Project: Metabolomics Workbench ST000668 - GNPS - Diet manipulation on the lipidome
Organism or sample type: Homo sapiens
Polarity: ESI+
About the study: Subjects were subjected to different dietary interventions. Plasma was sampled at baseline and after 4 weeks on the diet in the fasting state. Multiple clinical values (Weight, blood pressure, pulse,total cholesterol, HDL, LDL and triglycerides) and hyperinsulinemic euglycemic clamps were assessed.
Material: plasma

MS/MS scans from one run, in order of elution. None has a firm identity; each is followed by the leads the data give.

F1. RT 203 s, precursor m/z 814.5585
[184.073, 313] (C5H15NO4P+), [353.188, 27], [367.282, 223] (C22H39O4+), [581.276, 92], [637.326, 1000], [646.405, 106] (C33H61NO9P+ loss of C11H20O), [654.330, 152], [778.539, 487] (C44H77NO8P+ loss of 2 H2O), [796.549, 745] (C44H79NO9P+ loss of H2O), [814.561, 881] (precursor)
Annotation: Tentative composition C44H81NO10P+. Class: Glycerophospholipids. A better scan would help confirm this.

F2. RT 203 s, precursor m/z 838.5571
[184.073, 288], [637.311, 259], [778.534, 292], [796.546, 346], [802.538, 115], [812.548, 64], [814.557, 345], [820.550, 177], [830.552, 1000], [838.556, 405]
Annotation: Tentative composition C46H81NO10P+.

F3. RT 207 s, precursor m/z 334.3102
[147.118, 29], [157.086, 108], [170.097, 38], [184.114, 23], [198.122, 29], [284.237, 367], [284.295, 1000] (C18H38NO+ loss of C4H2), [334.307, 76] (precursor)
Annotation: Composition C22H40NO+; not identified further. A better scan would help confirm this.

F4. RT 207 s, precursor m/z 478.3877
[88.112, 1000] (C5H14N+), [284.237, 334], [284.294, 719] (C18H38NO+ loss of C11H14O3), [334.309, 90] (C22H40NO+ loss of C7H12O3), [425.324, 700], [427.347, 65], [445.361, 101], [449.333, 109], [463.375, 84], [478.384, 183] (precursor)
Annotation: Tentative composition C29H52NO4+. A better scan would help confirm this.

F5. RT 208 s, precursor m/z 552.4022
[184.071, 218], [284.235, 215], [284.295, 567] (C18H38NO+), [317.281, 82], [425.321, 670], [449.336, 118] (C24H50O5P+ loss of C4H9NO2), [478.384, 149], [503.369, 854], [534.382, 92], [552.400, 1000] (precursor)
Annotation: Composition C28H59NO7P+; not identified further. A better scan would help confirm this.

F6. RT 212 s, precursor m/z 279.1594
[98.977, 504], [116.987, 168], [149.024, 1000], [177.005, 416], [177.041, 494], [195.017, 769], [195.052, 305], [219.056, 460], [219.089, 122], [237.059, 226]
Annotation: Ion C16H23O4+, likely [M+H]+ of C16H22O4; structure open. Some main peaks are unassigned, so the spectrum may be mixed.

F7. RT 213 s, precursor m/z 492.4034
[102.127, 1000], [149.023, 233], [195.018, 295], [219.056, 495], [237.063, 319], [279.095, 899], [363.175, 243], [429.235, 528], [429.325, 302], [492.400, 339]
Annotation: Tentative composition C30H54NO4+. A better scan would help confirm this. Some main peaks are unassigned, so the spectrum may be mixed.

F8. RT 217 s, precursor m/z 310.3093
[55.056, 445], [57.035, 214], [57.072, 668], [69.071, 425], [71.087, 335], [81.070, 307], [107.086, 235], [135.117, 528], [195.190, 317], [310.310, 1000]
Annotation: Composition C20H40NO+; not identified further.

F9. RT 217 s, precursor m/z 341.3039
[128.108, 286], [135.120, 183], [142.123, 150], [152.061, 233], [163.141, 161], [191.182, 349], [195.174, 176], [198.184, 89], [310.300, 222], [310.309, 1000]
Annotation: Tentative composition C21H41O3+. Another ion of the same compound would help confirm this. Some main peaks are unassigned, so the spectrum may be mixed.

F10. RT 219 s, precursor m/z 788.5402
[177.090, 54] (C11H13O2+), [184.072, 196] (C5H15NO4P+), [301.139, 13] (C11H26O7P+), [413.265, 295], [449.332, 38], [503.278, 8], [589.325, 47], [702.513, 200], [770.526, 17] (C42H77NO9P+ loss of H2O), [788.541, 1000] (precursor)
Annotation: Tentative composition C42H79NO10P+.

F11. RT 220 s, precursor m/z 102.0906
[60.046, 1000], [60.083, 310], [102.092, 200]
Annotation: Tentative composition C5H12NO+. Some main peaks are unassigned, so the spectrum may be mixed.

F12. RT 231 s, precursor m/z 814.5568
[184.073, 300] (C5H15NO4P+), [413.264, 20], [414.268, 24], [644.425, 32] (C34H63NO8P+ loss of C10H18O2), [646.442, 42] (C34H65NO8P+ loss of C10H16O2), [754.535, 207] (C42H77NO8P+ loss of C2H4O2), [772.544, 137] (C42H79NO9P+ loss of C2H2O), [778.536, 336] (C44H77NO8P+ loss of 2 H2O), [796.546, 632] (C44H79NO9P+ loss of H2O), [814.557, 1000] (precursor)
Annotation: Tentative composition C44H81NO10P+. Class: Glycerophospholipids.

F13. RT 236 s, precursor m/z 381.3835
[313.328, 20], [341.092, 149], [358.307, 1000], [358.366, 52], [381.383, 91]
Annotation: Tentative composition C24H49N2O+. A better scan would help confirm this. Some main peaks are unassigned, so the spectrum may be mixed.

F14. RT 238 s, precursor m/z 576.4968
[149.022, 192], [150.026, 192], [151.027, 103] (C7H5NO3+•), [279.230, 987] (C18H31O2+), [393.290, 202], [541.455, 134], [559.470, 1000] (C36H63O4+ loss of NH3), [561.406, 112], [561.482, 714], [576.494, 838] (precursor)
Annotation: Ion C36H66NO4+, likely [M+NH4]+ of C36H62O4; structure open. A better scan would help confirm this.

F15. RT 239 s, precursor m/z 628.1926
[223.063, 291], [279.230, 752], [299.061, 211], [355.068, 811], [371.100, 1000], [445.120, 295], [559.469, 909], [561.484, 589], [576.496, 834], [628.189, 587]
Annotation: Likely siloxane background ion. A better scan would help confirm this.

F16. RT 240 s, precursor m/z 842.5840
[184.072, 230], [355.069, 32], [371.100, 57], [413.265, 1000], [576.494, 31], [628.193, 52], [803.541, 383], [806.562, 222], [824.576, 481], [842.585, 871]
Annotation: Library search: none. No confident formula. Precursor loses H2O to 824.576, 2 H2O to 806.562.

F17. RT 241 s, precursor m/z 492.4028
[102.128, 277] (C6H16N+), [149.023, 949] (C8H5O3+), [167.034, 229] (C8H7O4+), [191.070, 55] (C11H11O3+), [209.079, 93], [279.157, 164] (C16H23O4+), [363.176, 56], [391.284, 901] (C24H39O4+ loss of C6H15N), [436.340, 1000] (C26H46NO4+ loss of C4H8), [492.402, 60] (precursor)
Annotation: Tentative composition C30H54NO4+. A better scan would help confirm this.

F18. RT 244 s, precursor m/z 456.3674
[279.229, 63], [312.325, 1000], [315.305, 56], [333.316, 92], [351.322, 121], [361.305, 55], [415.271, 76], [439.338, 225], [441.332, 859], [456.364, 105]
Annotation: Composition C26H50NO5+; not identified further. A better scan would help confirm this.

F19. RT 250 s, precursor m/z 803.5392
[184.072, 28], [219.173, 192] (C15H23O+), [326.340, 21], [413.265, 1000] (C24H38NaO4+), [743.536, 51], [744.452, 34], [756.548, 348], [761.480, 408], [803.538, 422] (precursor)
Annotation: Tentative composition C48H76NaO8+.

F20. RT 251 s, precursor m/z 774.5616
[184.073, 182] (C5H15NO4P+), [756.550, 1000] (C42H79NO8P+ loss of H2O), [774.560, 206] (precursor)
Annotation: Probably PC 34:2;O, C42H80NO9P, as [M+H]+.

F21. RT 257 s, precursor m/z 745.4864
[163.111, 50] (C11H15O+), [219.174, 1000] (C15H23O+), [245.153, 23], [313.179, 20], [369.241, 116] (C24H33O3+), [425.304, 309] (C28H41O3+), [512.411, 47], [672.398, 27], [728.460, 98] (C44H62N3O6+ loss of NH3), [745.488, 674] (precursor)
Annotation: [M+NH4]+ of C44H61N3O6; best candidate, uncertain: CC(C)(C)c1cc(Cn2c(=O)n(Cc3cc(C(C)(C)C)c(O)c(C(C)(C)C)c3)c(=O)n(Cc3cc(C(C)(C)C)c(O)c(C(C)(C)C)c3)c2=O)ccc1O. Class: Benzene and substituted derivatives.
Candidates for C44H61N3O6 [M+NH4]+, with the chance of each: 0.63 CC(C)(C)c1cc(Cn2c(=O)n(Cc3cc(C(C)(C)C)c(O)c(C(C)(C)C)c3)c(=O)n(Cc3cc(C(C)(C)C)c(O)c(C(C)(C)C)c3)c2=O)ccc1O; 0.37 none of these

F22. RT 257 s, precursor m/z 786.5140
[59.063, 119], [163.111, 30], [184.072, 180] (C7H10N3O3+), [219.174, 943] (C15H23O+), [369.241, 54] (C24H33O3+), [425.303, 161] (C28H41O3+), [728.460, 141] (C44H62N3O6+ loss of C2H6N2), [745.487, 1000] (C44H65N4O6+ loss of C2H3N), [768.546, 170], [786.514, 753] (precursor)
Annotation: Tentative composition C46H68N5O6+. Another ion of the same compound would help confirm this.

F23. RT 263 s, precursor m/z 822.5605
[184.073, 240] (C5H15NO4P+), [763.484, 33], [782.566, 159], [800.576, 77], [804.553, 1000] (C46H79NO8P+ loss of H2O), [822.562, 907] (precursor)
Annotation: Probably PC 38:6;O, C46H80NO9P, as [M+H]+.

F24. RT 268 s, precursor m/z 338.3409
[57.072, 37], [69.071, 42], [83.087, 34], [97.102, 34] (C7H13+), [135.117, 39] (C10H15+), [303.304, 67] (C22H39+ loss of H2O + NH3), [312.326, 302] (C20H42NO+ loss of C2H2), [321.314, 137] (C22H41O+ loss of NH3), [324.326, 111] (C21H42NO+ loss of CH2), [338.342, 1000] (precursor)
Annotation: Ion C22H44NO+, likely [M+H]+ of C22H43NO; structure open.

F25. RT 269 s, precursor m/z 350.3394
[149.133, 24], [303.305, 90] (C22H39+ loss of CH5NO), [312.325, 180] (C20H42NO+ loss of C3H2), [321.315, 151] (C22H41O+ loss of CH3N), [324.324, 59] (C21H42NO+ loss of C2H2), [338.299, 24], [338.342, 1000], [350.341, 68] (precursor)
Annotation: Tentative composition C23H44NO+.

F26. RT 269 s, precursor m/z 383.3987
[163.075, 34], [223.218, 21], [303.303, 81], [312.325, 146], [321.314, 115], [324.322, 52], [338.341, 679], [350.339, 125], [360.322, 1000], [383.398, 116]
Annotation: Composition C24H51N2O+; not identified further. A better scan would help confirm this. Some main peaks are unassigned, so the spectrum may be mixed.

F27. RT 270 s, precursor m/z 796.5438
[184.073, 70], [613.479, 87], [737.470, 134] (C39H71NaO9P+ loss of C3H9N), [756.551, 7], [757.555, 314], [759.560, 94], [775.563, 96], [777.573, 52], [778.535, 99] (C42H78NNaO8P+ loss of H2O), [796.545, 1000] (precursor)
Annotation: Tentatively the lipid PC 34:2;O (C42H80NO9P, [M+Na]+).

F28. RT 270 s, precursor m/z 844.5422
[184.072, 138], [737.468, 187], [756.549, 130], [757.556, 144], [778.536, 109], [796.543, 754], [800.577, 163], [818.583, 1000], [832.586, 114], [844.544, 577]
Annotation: Tentative composition C46H80NNaO9P+. Another ion of the same compound would help confirm this.

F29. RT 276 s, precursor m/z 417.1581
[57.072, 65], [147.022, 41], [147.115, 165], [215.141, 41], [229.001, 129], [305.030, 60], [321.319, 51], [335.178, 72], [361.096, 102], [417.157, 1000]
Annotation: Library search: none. No confident formula. Precursor loses C4H8 to 361.096.

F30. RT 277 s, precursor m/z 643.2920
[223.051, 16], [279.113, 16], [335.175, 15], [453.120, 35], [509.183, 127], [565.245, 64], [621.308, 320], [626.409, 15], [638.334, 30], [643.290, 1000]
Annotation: Ion C33H50NaO7P2+, likely [M+Na]+ of C33H50O7P2; structure open.

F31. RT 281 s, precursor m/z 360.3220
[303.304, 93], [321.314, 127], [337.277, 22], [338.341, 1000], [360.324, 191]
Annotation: Tentative composition C22H43NNaO+. Some main peaks are unassigned, so the spectrum may be mixed.

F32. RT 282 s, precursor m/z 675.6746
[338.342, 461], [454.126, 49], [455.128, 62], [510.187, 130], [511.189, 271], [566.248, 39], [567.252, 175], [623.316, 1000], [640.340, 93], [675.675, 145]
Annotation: Composition C44H87N2O2+; not identified further. A better scan would help confirm this. Some main peaks are unassigned, so the spectrum may be mixed.

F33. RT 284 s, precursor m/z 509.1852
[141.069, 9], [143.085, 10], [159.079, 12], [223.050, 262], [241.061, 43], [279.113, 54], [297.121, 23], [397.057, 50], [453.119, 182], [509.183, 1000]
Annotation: Likely metal adduct ion.

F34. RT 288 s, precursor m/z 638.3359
[271.205, 148] (C19H27O+), [279.114, 150] (C15H20O3P+), [335.176, 222], [453.121, 219] (C21H27O7P2+ loss of C12H27N), [509.182, 635] (C25H35O7P2+ loss of C8H19N), [565.244, 654] (C29H43O7P2+ loss of C4H11N), [621.307, 1000] (C33H51O7P2+ loss of NH3), [622.361, 133], [622.932, 117], [638.333, 142] (precursor)
Annotation: Tentative composition C33H54NO7P2+.
Candidates for C33H50O7P2 [M+NH4]+, with the chance of each: 0.39 CC(C)(C)c1ccc(OP2OCC3(CO2)COP(=O)(Oc2ccc(C(C)(C)C)cc2C(C)(C)C)OC3)c(C(C)(C)C)c1; 0.61 none of these
